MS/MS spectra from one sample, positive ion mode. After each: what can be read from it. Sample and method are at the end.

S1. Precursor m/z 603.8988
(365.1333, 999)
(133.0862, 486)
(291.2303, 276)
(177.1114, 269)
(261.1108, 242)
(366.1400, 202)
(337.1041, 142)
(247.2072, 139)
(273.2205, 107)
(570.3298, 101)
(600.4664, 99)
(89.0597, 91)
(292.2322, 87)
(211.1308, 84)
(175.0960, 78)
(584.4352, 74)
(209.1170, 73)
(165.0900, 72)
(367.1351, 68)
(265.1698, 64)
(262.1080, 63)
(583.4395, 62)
Fragments with one fitting formula: 133.0862 C6H13O3+, 89.0597 C4H9O2+. Retention 422 s.

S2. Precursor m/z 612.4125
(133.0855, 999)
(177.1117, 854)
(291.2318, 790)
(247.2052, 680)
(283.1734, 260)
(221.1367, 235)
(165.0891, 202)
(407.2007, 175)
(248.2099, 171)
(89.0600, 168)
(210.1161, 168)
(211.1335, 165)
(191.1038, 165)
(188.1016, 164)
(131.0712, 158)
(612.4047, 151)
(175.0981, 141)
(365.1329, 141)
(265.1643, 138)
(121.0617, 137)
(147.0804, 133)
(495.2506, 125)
Fragments with one fitting formula: 133.0855 C6H13O3+, 89.0600 C4H9O2+. Retention 420 s.

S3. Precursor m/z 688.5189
(133.0857, 999) = C6H13O3+
(177.1116, 598) = C8H17O4+
(163.0746, 395) = C10H11O2+
(349.1632, 306)
(365.1315, 282)
(688.5244, 255) = precursor
(671.4985, 175)
(283.1786, 159)
(221.1383, 154) = C10H21O5+
(89.0599, 138) = C4H9O2+
(347.2582, 122) = C22H35O3+
(344.2218, 106) = C21H30NO3+
(213.2232, 98)
(117.0903, 93) = C6H13O2+
(169.0880, 89)
(349.2687, 89)
(247.2051, 87) = C17H27O+
(327.1991, 87) = C14H31O8+
(131.0708, 87) = C6H11O3+
(405.7251, 84)
(349.2236, 83)
(672.4981, 81)
Likely formula C34H70O12 ([M+NH4]+, ion C34H74NO12+). Class: Organooxygen compounds. (p = 0.75). Retention 424 s.
Possible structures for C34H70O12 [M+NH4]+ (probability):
  CCCCCCCCCCCCOCCOCCOCCOCCOCCOCCOCCOCCOCCOCCOCCO: 0.19
  not listed: 0.81

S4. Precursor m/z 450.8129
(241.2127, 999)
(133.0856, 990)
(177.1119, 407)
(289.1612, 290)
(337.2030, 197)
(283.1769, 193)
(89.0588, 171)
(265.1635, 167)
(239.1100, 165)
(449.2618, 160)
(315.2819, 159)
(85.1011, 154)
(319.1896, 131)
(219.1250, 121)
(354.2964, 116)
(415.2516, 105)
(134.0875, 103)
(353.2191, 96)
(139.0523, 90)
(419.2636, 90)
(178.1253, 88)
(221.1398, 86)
Fragments with one fitting formula: 133.0856 C6H13O3+, 89.0588 C4H9O2+, 85.1011 C6H13+. Retention 437 s.

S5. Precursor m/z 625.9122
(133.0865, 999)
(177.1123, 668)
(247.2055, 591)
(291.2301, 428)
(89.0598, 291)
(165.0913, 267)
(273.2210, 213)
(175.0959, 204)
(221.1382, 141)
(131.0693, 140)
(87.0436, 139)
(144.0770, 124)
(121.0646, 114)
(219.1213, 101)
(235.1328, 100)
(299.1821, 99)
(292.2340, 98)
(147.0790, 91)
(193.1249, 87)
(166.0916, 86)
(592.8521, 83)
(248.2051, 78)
Fragments with one fitting formula: 165.0913 C10H13O2+, 121.0646 C8H9O+, 89.0598 C4H9O2+, 87.0436 C4H7O2+. Retention 420 s.

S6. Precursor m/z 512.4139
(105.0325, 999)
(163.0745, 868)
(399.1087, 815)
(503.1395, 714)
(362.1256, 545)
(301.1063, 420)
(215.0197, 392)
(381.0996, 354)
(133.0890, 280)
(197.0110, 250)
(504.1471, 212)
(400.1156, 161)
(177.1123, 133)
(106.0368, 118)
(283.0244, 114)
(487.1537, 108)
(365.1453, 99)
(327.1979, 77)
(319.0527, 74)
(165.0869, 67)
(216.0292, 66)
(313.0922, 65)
Ion formula probably C26H58NO8+. Some main peaks are unassigned, so the spectrum may be mixed. Retention 428 s.

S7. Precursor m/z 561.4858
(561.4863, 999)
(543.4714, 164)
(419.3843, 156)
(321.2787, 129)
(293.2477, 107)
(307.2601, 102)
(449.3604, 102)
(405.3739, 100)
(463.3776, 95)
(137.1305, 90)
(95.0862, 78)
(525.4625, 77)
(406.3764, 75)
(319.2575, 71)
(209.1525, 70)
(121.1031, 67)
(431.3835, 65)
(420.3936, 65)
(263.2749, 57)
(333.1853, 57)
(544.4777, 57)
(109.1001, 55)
Ion formula probably C36H65O4+. This scan alone may not settle the call. Retention 433 s.

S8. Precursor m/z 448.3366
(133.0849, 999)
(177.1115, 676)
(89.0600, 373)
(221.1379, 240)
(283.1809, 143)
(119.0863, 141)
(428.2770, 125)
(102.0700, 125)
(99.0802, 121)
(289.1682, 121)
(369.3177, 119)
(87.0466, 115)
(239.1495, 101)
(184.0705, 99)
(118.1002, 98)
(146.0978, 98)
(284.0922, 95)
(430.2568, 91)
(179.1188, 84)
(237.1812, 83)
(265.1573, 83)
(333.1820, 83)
Fragments with one fitting formula: 99.0802 C6H11O+, 89.0600 C4H9O2+. Retention 438 s.

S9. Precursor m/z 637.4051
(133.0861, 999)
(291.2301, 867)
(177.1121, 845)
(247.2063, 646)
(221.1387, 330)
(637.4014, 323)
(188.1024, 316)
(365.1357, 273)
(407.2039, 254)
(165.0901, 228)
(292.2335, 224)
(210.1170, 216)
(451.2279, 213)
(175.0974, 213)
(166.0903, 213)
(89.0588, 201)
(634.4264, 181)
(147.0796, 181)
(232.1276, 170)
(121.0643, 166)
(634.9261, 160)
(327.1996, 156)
Fragments with one fitting formula: 133.0861 C6H13O3+, 89.0588 C4H9O2+. Retention 421 s.

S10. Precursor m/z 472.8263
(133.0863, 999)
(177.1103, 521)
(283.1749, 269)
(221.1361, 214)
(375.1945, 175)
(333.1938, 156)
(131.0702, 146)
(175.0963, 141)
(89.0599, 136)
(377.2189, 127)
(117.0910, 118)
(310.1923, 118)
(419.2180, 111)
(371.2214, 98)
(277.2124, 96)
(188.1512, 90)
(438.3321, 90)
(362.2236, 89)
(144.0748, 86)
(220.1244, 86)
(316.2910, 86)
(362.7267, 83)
Fragments with one fitting formula: 133.0863 C6H13O3+, 131.0702 C6H11O3+, 117.0910 C6H13O2+, 89.0599 C4H9O2+. Retention 436 s.

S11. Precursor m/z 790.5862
(133.0848, 999) = C6H13O3+
(790.5865, 849) = precursor
(177.1102, 647)
(221.1360, 345)
(89.0597, 246) = C4H9O2+
(773.5601, 221) = C39H81O14+
(175.0977, 216) = C11H13NO+•
(117.0898, 207) = C6H13O2+
(265.1620, 172)
(315.2932, 170)
(184.0741, 134)
(134.0893, 121)
(365.1372, 104)
(446.2291, 101)
(591.3551, 94) = C26H55O14+
(445.2300, 87)
(283.1740, 84) = C12H27O7+
(87.0425, 81)
(397.2351, 77) = C25H33O4+
(227.2392, 69)
(131.0698, 68) = C6H11O3+
(195.1203, 67)
Ion formula probably C39H84NO14+. This scan alone may not settle the call. (p = 0.72). Retention 435 s.

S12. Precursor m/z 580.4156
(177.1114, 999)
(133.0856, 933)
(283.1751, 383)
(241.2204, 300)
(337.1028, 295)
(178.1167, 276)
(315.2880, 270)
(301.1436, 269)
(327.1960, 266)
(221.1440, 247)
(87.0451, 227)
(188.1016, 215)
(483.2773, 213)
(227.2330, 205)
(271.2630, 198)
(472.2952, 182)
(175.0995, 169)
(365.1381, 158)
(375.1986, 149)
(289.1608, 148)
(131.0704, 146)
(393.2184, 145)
Fragments with one fitting formula: 133.0856 C6H13O3+, 131.0704 C6H11O3+. Retention 440 s.

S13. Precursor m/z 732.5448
(133.0862, 999) = C6H13O3+
(177.1107, 437) = C8H17O4+
(732.5400, 435) = precursor
(715.5165, 412) = C36H75O13+
(301.2744, 346) = C18H37O3+
(421.2358, 159)
(393.2576, 148)
(184.0701, 142)
(265.1637, 136) = C12H25O6+
(365.1366, 117)
(729.4249, 110)
(435.0937, 100)
(257.2497, 99)
(716.5190, 98)
(221.1308, 91) = C17H17+
(117.0897, 90) = C6H13O2+
(87.0528, 88)
(702.4177, 87)
(164.9218, 85)
(401.2149, 85) = C20H33O8+
(87.0413, 82)
(131.0675, 81)
Likely formula C36H74O13 ([M+NH4]+, ion C36H78NO13+). Class: Organooxygen compounds. (p = 0.88). Retention 423 s.
Possible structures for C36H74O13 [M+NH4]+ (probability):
  CCCCCCCCCCCCOCCOCCOCCOCCOCCOCCOCCOCCOCCOCCOCCOCCO: 0.44
  CCCCCCCCOCCOCCOCCOCCOCCOCCOCCOCCOCCOCCOCCOCCOCCCC: 0.04
  CCCCCCOCCOCCOCCOCCOCCOCCOCCOCCOCCOCCOCCOCCOCCCCCC: 0.04
  CCCCCCCOCCOCCOCCOCCOCCOCCOCCOCCOCCOCCOCCOCCOCCCCC: 0.04
  CCCCCCCCCCCCC(O)COCCOCCOCCOCCOCCOCCOCCOCCOCCOCCOCCO: 0.03
  not listed: 0.41

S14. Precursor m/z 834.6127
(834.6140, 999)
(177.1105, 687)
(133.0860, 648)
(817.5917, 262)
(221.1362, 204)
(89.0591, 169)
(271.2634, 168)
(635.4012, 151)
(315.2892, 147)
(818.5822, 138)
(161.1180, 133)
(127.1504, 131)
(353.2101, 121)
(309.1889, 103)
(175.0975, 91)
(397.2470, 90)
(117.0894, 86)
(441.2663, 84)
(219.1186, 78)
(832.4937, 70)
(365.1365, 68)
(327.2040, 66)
Ion formula probably C41H88NO15+. This scan alone may not settle the call. Retention 434 s.

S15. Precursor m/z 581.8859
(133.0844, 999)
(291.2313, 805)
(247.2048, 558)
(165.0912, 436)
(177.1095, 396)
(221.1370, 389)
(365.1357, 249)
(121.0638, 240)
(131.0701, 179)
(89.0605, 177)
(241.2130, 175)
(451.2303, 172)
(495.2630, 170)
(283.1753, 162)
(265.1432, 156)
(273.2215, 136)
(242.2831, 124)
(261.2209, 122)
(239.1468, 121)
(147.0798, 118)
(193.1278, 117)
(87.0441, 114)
Fragments with one fitting formula: 165.0912 C10H13O2+, 131.0701 C6H11O3+, 87.0441 C4H7O2+. Retention 423 s.

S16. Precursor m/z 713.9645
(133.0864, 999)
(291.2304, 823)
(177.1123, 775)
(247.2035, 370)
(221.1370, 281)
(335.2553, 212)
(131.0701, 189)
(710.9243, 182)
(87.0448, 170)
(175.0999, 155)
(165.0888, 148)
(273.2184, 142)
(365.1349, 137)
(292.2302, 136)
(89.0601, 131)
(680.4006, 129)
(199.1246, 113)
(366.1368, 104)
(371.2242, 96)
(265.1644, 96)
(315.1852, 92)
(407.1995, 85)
Fragments with one fitting formula: 131.0701 C6H11O3+, 89.0601 C4H9O2+. Retention 417 s.

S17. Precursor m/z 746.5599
(133.0858, 999) = C6H13O3+
(177.1113, 522) = C8H17O4+
(746.5590, 456) = precursor
(729.5384, 245)
(730.5372, 236)
(221.1341, 235)
(184.0738, 201)
(89.0603, 183) = C4H9O2+
(547.3312, 153) = C24H51O13+
(131.0698, 121) = C6H11O3+
(134.0892, 107)
(125.1336, 86)
(178.1148, 85)
(365.1409, 84)
(117.0887, 82)
(265.1613, 77)
(219.1194, 70)
(111.1201, 68)
(309.1899, 66) = C14H29O7+
(271.2629, 63) = C17H35O2+
(744.4334, 60)
(744.5382, 55)
Likely formula C37H76O13 ([M+NH4]+, ion C37H80NO13+). Class: Organooxygen compounds. This scan alone may not settle the call. (p = 0.84). Retention 436 s.
Possible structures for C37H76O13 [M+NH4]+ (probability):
  CCCCCCCCCCCCCOCCOCCOCCOCCOCCOCCOCCOCCOCCOCCOCCOCCO: 0.11
  not listed: 0.89

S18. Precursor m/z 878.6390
(878.6389, 999) = precursor
(133.0851, 616) = C6H13O3+
(177.1108, 559) = C8H17O4+
(861.6108, 343) = C43H89O16+
(221.1376, 210) = C10H21O5+
(89.0595, 193) = C4H9O2+
(862.6176, 151)
(175.0984, 101) = C11H13NO+•
(315.2928, 95) = C22H37N+•
(125.1311, 87)
(239.1477, 83) = C10H23O6+
(353.2208, 80)
(271.2621, 79) = C17H35O2+
(134.0880, 76)
(327.1992, 72) = C14H31O8+
(113.1314, 65) = C8H17+
(87.0446, 65) = C4H7O2+
(265.1649, 62) = C12H25O6+
(283.1805, 60)
(679.4125, 58) = C30H63O16+
(176.1019, 54)
(184.0726, 49)
Ion formula probably C43H92NO16+. (p = 0.71). Retention 434 s.
Possible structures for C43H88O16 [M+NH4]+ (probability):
  CCCCCCCCCCCCCOCCOCCOCCOCCOCCOCCOCCOCCOCCOCCOCCOCCOCCOCCOCCO: 0.42
  CC(C)CCCCCCCCCCOCCOCCOCCOCCOCCOCCOCCOCCOCCOCCOCCOCCOCCOCCOCCO: 0.07
  not listed: 0.51

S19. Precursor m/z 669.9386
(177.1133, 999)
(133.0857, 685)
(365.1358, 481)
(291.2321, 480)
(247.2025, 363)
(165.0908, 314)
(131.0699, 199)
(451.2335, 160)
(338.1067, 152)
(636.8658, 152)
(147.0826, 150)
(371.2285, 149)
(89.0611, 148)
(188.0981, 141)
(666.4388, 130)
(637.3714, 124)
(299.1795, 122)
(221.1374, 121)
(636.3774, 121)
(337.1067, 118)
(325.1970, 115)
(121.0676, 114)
Fragments with one fitting formula: 133.0857 C6H13O3+, 131.0699 C6H11O3+. Retention 422 s.

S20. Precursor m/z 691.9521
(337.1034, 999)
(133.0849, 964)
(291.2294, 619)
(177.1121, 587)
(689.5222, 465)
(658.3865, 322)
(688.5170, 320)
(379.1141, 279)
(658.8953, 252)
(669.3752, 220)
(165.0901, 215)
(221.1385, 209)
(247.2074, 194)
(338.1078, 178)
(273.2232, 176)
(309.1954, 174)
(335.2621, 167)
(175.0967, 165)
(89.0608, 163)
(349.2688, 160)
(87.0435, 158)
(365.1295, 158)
Fragments with one fitting formula: 87.0435 C4H7O2+. Retention 420 s.

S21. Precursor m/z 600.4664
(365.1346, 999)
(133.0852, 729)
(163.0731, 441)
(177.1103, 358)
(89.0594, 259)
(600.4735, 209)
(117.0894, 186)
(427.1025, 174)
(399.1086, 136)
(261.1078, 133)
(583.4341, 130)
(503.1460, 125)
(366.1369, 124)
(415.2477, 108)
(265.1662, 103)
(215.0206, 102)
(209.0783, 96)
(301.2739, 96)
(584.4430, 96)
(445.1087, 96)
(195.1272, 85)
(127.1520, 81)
Ion formula C30H66NO10+; adduct and structure open. Some main peaks are unassigned, so the spectrum may be mixed. Retention 429 s.

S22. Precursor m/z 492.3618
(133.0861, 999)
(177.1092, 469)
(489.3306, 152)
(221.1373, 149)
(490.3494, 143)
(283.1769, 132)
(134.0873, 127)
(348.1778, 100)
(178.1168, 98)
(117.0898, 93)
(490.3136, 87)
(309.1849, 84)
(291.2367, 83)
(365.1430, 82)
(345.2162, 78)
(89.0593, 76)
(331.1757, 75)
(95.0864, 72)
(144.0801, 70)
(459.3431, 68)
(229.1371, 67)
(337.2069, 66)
Fragments with one fitting formula: 144.0801 C10H10N+, 133.0861 C6H13O3+, 89.0593 C4H9O2+. Retention 433 s.

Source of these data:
Source: Homo sapiens
Instrument: maXis
Study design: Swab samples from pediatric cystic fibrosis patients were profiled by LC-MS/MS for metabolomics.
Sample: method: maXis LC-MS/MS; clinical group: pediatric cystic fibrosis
Data set: Pediatric CF samples
